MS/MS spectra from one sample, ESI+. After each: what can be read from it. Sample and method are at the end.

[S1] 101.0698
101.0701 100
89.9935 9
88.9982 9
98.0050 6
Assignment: Tentative composition C4H9N2O+. A better scan would help confirm this. Eluted at 697 s.

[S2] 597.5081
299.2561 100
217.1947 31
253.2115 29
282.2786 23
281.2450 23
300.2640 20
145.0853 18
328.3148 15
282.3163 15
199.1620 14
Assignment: Tentative composition C36H69O6+. Estimated probability 0.57. Eluted at 700 s.
Peak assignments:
- 145.0853 C7H13O3+
- 217.1947 C16H25+
- 281.2450 C18H33O2+
- 299.2561 C18H35O3+

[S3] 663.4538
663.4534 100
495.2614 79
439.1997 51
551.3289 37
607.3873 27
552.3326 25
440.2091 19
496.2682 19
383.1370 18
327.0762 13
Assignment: [M+H]+ of C42H63O4P, probably Tris(2,4-di-tert-butylphenyl)phosphate, CC(C)(C)c1ccc(OP(=O)(Oc2ccc(C(C)(C)C)cc2C(C)(C)C)Oc2ccc(C(C)(C)C)cc2C(C)(C)C)c(C(C)(C)C)c1. Likely class: Organic phosphoric acids and derivatives. Estimated probability 0.81. Eluted at 701 s.
Peak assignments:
- 383.1370 C22H24O4P+
- 439.1997 C26H32O4P+
- 440.2091 C26H33O4P+•
- 495.2614 C30H40O4P+
- 496.2682 C30H41O4P+•
- 552.3326 C34H49O4P+•
- 607.3873 C38H56O4P+
- 663.4534 precursor
Ranked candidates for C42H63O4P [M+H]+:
- 81% Tris(2,4-di-tert-butylphenyl)phosphate, CC(C)(C)c1ccc(OP(=O)(Oc2ccc(C(C)(C)C)cc2C(C)(C)C)Oc2ccc(C(C)(C)C)cc2C(C)(C)C)c(C(C)(C)C)c1
- 19% something else

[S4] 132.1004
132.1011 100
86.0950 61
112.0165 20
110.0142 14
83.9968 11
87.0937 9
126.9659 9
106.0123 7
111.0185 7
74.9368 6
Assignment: Ion formula C6H14NO2+; adduct and structure open. A better scan would help confirm this. Eluted at 701 s.

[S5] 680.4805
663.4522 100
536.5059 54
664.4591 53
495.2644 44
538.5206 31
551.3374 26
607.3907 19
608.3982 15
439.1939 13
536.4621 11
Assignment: [M+NH4]+ of C42H63O4P, probably Tris(2,4-di-tert-butylphenyl)phosphate, CC(C)(C)c1ccc(OP(=O)(Oc2ccc(C(C)(C)C)cc2C(C)(C)C)Oc2ccc(C(C)(C)C)cc2C(C)(C)C)c(C(C)(C)C)c1. Likely class: Organic phosphoric acids and derivatives. A better scan would help confirm this. Estimated probability 0.75. Eluted at 701 s.
Peak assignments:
- 495.2644 C30H40O4P+
- 608.3982 C38H57O4P+•
- 663.4522 C42H64O4P+
- 664.4591 C42H65O4P+•
Ranked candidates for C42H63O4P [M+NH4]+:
- 75% Tris(2,4-di-tert-butylphenyl)phosphate, CC(C)(C)c1ccc(OP(=O)(Oc2ccc(C(C)(C)C)cc2C(C)(C)C)Oc2ccc(C(C)(C)C)cc2C(C)(C)C)c(C(C)(C)C)c1
- 25% something else

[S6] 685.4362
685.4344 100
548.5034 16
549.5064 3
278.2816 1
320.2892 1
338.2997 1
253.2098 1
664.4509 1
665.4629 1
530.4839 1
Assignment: Ion formula C42H63NaO4P+; adduct and structure open. This ion alone may not settle the call. Eluted at 701 s.

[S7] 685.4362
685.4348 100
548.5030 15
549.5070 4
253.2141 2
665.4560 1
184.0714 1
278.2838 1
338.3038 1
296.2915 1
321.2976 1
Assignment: Ion formula C42H63NaO4P+; adduct and structure open. This ion alone may not settle the call. Eluted at 702 s.

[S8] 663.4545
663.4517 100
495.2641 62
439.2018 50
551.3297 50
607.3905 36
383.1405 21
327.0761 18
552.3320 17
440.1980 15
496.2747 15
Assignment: [M+H]+ of C42H63O4P, probably Tris(2,4-di-tert-butylphenyl)phosphate, CC(C)(C)c1ccc(OP(=O)(Oc2ccc(C(C)(C)C)cc2C(C)(C)C)Oc2ccc(C(C)(C)C)cc2C(C)(C)C)c(C(C)(C)C)c1. Likely class: Organic phosphoric acids and derivatives. Estimated probability 0.79. Eluted at 704 s.
Peak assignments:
- 439.2018 C26H32O4P+
- 495.2641 C30H40O4P+
- 607.3905 C38H56O4P+
- 663.4517 precursor
Ranked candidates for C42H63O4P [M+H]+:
- 79% Tris(2,4-di-tert-butylphenyl)phosphate, CC(C)(C)c1ccc(OP(=O)(Oc2ccc(C(C)(C)C)cc2C(C)(C)C)Oc2ccc(C(C)(C)C)cc2C(C)(C)C)c(C(C)(C)C)c1
- 21% something else

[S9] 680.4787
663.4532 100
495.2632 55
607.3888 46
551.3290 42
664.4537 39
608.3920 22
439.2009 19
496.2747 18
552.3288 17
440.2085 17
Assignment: [M+NH4]+ of C42H63O4P, probably Tris(2,4-di-tert-butylphenyl)phosphate, CC(C)(C)c1ccc(OP(=O)(Oc2ccc(C(C)(C)C)cc2C(C)(C)C)Oc2ccc(C(C)(C)C)cc2C(C)(C)C)c(C(C)(C)C)c1. Likely class: Organic phosphoric acids and derivatives. Estimated probability 0.80. Eluted at 707 s.
Peak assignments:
- 439.2009 C26H32O4P+
- 440.2085 C26H33O4P+•
- 495.2632 C30H40O4P+
- 552.3288 C34H49O4P+•
- 607.3888 C38H56O4P+
- 663.4532 C42H64O4P+
Ranked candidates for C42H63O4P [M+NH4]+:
- 80% Tris(2,4-di-tert-butylphenyl)phosphate, CC(C)(C)c1ccc(OP(=O)(Oc2ccc(C(C)(C)C)cc2C(C)(C)C)Oc2ccc(C(C)(C)C)cc2C(C)(C)C)c(C(C)(C)C)c1
- 20% something else

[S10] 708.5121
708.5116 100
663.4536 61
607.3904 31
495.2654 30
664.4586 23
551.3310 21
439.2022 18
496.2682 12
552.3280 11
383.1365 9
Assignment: Neutral losses: C2H7N to 663.4536. Tentative formulas, best first: C37H75NO9P+, score 0.28. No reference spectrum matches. Eluted at 708 s.

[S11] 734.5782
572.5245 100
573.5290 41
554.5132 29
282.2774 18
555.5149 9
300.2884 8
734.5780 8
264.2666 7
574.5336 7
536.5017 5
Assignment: Ion formula C40H80NO10+; adduct and structure open. Eluted at 709 s.

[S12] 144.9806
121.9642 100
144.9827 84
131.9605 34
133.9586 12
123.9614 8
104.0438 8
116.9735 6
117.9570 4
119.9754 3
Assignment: Reads as inorganic or metal-containing ion. Estimated probability 0.80. Eluted at 709 s.

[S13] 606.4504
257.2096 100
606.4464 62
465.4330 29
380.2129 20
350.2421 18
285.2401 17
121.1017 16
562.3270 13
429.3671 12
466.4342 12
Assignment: Likely formula C32H64NO7P ([M+H]+, ion C32H65NO7P+). Likely class: Glycerophospholipids. A better scan would help confirm this. Estimated probability 0.92. Eluted at 709 s.
Peak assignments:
- 257.2096 C15H29O3+
- 285.2401 C17H33O3+
- 350.2421 C17H37NO4P+
- 429.3671 C29H49O2+
- 606.4464 precursor

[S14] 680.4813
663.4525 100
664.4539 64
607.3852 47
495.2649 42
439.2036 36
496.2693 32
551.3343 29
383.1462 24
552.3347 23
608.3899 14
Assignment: Tentatively Tris(2,4-di-tert-butylphenyl)phosphate, CC(C)(C)c1ccc(OP(=O)(Oc2ccc(C(C)(C)C)cc2C(C)(C)C)Oc2ccc(C(C)(C)C)cc2C(C)(C)C)c(C(C)(C)C)c1 (C42H63O4P, [M+NH4]+). A better scan would help confirm this. Estimated probability 0.55. Eluted at 709 s.
Peak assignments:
- 495.2649 C30H40O4P+
- 496.2693 C30H41O4P+•
- 552.3347 C34H49O4P+•
- 607.3852 C38H56O4P+
- 663.4525 C42H64O4P+
- 664.4539 C42H65O4P+•
Ranked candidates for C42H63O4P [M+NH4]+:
- 55% Tris(2,4-di-tert-butylphenyl)phosphate, CC(C)(C)c1ccc(OP(=O)(Oc2ccc(C(C)(C)C)cc2C(C)(C)C)Oc2ccc(C(C)(C)C)cc2C(C)(C)C)c(C(C)(C)C)c1
- 45% something else

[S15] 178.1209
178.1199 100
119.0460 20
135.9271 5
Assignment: Tentative composition C11H16NO+. A better scan would help confirm this. Eluted at 712 s.

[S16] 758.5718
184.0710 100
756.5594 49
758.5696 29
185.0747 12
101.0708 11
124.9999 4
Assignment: Likely the lipid PC 34:2 (C42H80NO8P, [M+H]+). A better scan would help confirm this. Estimated probability 0.71. Eluted at 712 s.
Peak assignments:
- 184.0710 C5H15NO4P+
- 758.5696 precursor

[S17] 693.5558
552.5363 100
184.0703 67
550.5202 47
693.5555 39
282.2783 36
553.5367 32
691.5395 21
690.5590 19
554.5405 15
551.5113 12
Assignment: Ion formula C37H78N2O7P+; adduct and structure open. Likely class: Organic phosphoric acids and derivatives. A better scan would help confirm this. Estimated probability 0.96. Eluted at 716 s.
Peak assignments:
- 184.0703 C9H12O4+•
- 282.2783 C18H36NO+
- 551.5113 C34H67N2O3+
- 693.5555 precursor

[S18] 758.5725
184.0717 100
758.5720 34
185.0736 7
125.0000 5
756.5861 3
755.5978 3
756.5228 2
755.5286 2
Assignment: A weak lead: PC 34:2, C42H80NO8P, [M+H]+. Estimated probability 0.52. Eluted at 717 s.
Peak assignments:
- 125.0000 C2H6O4P+
- 184.0717 C5H15NO4P+
- 758.5720 precursor

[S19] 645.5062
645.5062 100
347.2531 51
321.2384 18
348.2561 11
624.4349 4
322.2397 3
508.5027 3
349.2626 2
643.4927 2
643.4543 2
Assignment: Tentative composition C38H70NaO6+. Estimated probability 0.76. Eluted at 721 s.
Ranked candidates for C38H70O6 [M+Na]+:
- 16% CCCCCCCCC1OC1CCCCCCCC(=O)OCCOC(=O)CCCCCCCC1OC1CCCCCCCC
- 14% CCCCCCC(O)CC=CCCCCCCCC(=O)OCCOC(=O)CCCCCCCC=CCC(O)CCCCCC
- 70% something else

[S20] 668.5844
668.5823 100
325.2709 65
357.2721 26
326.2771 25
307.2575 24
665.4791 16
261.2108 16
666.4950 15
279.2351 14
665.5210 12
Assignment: Tentative composition C40H78NO6+. A better scan would help confirm this. Eluted at 722 s.

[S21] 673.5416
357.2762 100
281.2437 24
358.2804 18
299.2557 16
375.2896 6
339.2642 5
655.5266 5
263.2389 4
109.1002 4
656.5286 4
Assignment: Likely CCCCCCCCC=CCCCCCCCC(=O)OC1CCC2(C)C(C1)CC(O)C1C2CC(O)C2(C)C(C(C)CCC(=O)O)CCC12 or a close isomer (C42H72O6, [M+H]+). Likely class: Steroids and steroid derivatives. Estimated probability 0.76. Eluted at 725 s.
Peak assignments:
- 281.2437 C18H33O2+
- 299.2557 C18H35O3+
- 339.2642 C24H35O+
- 357.2762 C24H37O2+
- 655.5266 C42H71O5+

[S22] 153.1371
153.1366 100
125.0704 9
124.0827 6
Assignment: Tentative composition C9H17N2+. A better scan would help confirm this. Eluted at 726 s.

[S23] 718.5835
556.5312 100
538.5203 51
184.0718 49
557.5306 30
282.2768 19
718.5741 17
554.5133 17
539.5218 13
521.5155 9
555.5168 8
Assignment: Neutral losses: C6H10O5 to 556.5312, C6H12O6 to 538.5203. Formula: undetermined. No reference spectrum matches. Eluted at 727 s.

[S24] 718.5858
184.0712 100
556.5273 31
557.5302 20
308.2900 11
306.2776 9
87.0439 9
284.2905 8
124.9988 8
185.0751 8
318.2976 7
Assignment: Neutral losses: C6H10O5 to 556.5273. Small ions: 87.0439 C4H7O2+. Formula: undetermined. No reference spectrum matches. Eluted at 728 s.

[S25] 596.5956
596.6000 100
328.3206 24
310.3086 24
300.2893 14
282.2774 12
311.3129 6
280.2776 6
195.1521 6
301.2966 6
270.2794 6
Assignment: Tentative formulas, best first: C38H78NO3+, score 0.62. Top candidate: [M+H]+ of C38H77NO3. If C38H78NO3+: main product ions: 328.3206 C20H42NO2+, 310.3086 C20H40NO+, 300.2893 C18H38NO2+, 282.2774 C18H36NO+. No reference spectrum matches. Eluted at 732 s.

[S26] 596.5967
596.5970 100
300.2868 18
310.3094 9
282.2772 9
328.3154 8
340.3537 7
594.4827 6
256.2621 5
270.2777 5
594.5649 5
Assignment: A weak lead: Cer 38:0;O2, C38H77NO3, [M+H]+. Eluted at 738 s.

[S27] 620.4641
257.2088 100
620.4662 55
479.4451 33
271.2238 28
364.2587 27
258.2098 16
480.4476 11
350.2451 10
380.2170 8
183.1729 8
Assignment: Neutral losses: C2H8NO4P to 479.4451. Tentative formulas, best first: C33H67NO7P+, score 0.50; C40H62NO4+, score 0.18. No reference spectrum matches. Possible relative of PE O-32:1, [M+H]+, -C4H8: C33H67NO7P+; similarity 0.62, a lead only. Eluted at 739 s.

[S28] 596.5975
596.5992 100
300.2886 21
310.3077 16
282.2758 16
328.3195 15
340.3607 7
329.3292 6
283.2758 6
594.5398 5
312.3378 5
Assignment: Tentative formulas, best first: C38H78NO3+, score 0.59. Top candidate: [M+H]+ of C38H77NO3. If C38H78NO3+: fragments: 328.3195 C20H42NO2+, 310.3077 C20H40NO+, 300.2886 C18H38NO2+, 282.2758 C18H36NO+. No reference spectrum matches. Eluted at 739 s.

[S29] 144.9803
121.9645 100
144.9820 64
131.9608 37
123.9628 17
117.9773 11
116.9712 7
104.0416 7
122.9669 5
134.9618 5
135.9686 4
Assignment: Reads as inorganic or metal-containing ion. Estimated probability 0.80. Eluted at 740 s.

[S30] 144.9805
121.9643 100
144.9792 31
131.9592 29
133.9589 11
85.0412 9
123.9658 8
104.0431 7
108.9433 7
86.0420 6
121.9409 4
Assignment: Reads as inorganic or metal-containing ion. A better scan would help confirm this. Estimated probability 0.71. Eluted at 741 s.

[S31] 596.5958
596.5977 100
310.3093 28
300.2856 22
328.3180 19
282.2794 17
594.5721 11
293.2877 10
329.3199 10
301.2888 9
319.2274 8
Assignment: Tentative composition C38H78NO3+. Eluted at 743 s.

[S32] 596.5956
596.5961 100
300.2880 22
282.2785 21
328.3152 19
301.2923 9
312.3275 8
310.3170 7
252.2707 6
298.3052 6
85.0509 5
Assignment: Tentative composition C38H78NO3+. A better scan would help confirm this. Eluted at 744 s.

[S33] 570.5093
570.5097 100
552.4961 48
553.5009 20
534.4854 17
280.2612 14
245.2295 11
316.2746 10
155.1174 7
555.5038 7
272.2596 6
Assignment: Neutral losses: H2O to 552.4961, 2 H2O to 534.4854. Tentative formulas, best first: C34H68NO5+, score 0.92. Top candidate: [M+H]+ of C34H67NO5. If C34H68NO5+: main product ions: 552.4961 C34H66NO4+, 534.4854 C34H64NO3+, 280.2612 C18H34NO+. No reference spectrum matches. Eluted at 746 s.

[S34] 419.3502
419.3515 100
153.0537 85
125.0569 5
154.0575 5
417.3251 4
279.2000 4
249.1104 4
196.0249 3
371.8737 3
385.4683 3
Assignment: Likely formula C27H46O3 ([M+H]+, ion C27H47O3+). A better scan would help confirm this. Estimated probability 0.76. Eluted at 748 s.
Peak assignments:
- 153.0537 C8H9O3+
- 419.3515 precursor

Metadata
Species: Mus musculus
Acquired on: maXis
Preparation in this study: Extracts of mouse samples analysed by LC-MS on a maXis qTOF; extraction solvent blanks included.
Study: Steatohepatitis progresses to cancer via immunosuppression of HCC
